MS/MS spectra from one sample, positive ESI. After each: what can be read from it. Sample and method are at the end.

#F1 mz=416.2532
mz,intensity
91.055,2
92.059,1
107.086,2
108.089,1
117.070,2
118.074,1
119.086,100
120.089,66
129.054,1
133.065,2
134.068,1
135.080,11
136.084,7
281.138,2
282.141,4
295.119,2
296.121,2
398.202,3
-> Fragments with one fitting formula: 119.086 C9H11+. Tentative formulas, best first: C23H34N3O4+ (88% of fragment height). Retention 0.6 min.

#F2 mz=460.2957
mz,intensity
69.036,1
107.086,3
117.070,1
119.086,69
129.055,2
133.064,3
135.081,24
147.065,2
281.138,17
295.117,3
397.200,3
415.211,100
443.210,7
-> Fragments with one fitting formula: 135.081 C9H11O+, 119.086 C9H11+. Retention 0.8 min.

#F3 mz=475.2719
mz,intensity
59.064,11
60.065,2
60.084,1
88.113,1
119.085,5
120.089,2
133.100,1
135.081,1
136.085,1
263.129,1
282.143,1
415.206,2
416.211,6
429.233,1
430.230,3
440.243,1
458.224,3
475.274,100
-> Fragments with one fitting formula: 135.081 C9H11O+, 133.100 C10H13+, 119.085 C9H11+. Retention 0.8 min.

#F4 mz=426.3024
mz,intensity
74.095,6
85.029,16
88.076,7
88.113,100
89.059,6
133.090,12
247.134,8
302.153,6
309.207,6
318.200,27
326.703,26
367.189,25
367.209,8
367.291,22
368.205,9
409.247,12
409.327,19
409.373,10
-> Fragments with one fitting formula: 89.059 C4H9O2+, 88.076 C4H10NO+, 85.029 C4H5O2+. Retention 1.6 min.

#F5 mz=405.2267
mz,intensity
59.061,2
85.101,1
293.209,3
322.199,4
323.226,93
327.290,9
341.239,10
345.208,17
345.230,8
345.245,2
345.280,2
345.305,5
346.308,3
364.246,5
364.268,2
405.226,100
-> Tentative formulas, best first: C24H29N4O2+ (53% of fragment height). Retention 3.2 min.

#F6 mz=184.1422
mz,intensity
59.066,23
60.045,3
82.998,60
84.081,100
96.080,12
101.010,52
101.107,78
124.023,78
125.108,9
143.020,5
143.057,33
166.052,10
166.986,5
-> Fragments with one fitting formula: 101.107 C5H13N2+. Retention 3.7 min.

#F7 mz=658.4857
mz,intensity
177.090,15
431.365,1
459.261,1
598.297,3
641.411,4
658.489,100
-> Tentative formulas, best first: C36H68NO9+ (50% of fragment height). Retention 3.8 min.

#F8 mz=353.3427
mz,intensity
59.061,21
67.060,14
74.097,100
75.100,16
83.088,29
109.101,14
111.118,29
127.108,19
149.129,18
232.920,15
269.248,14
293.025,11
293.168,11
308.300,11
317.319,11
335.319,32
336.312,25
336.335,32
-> Fragments with one fitting formula: 109.101 C8H13+, 59.061 C2H7N2+. Retention 4.1 min.

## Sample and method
Sample origin: Mus musculus
Study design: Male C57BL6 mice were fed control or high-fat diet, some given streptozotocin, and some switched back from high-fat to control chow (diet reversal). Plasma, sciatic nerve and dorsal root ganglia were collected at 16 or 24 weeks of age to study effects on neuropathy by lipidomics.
Run details: strain: C57BL/6; material: sciatic nerve; treatment: control diet; time: 16 weeks of age
Data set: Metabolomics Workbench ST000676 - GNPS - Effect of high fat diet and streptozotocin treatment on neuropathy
